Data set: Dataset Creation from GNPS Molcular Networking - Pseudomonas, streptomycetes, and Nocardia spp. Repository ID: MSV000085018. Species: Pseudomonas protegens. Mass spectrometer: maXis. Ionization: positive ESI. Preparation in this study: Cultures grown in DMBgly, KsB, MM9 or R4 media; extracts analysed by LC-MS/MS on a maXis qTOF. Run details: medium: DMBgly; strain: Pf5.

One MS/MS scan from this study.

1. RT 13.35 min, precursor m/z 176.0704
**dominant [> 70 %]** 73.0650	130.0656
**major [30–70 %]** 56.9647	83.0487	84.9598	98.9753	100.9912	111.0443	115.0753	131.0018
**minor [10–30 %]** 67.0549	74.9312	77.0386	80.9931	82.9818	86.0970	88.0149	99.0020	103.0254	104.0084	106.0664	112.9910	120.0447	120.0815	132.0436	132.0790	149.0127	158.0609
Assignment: Ion C10H10NO2+, likely [M+H]+ of C10H9NO2; structure open. Some main peaks are unassigned, so the spectrum may be mixed.
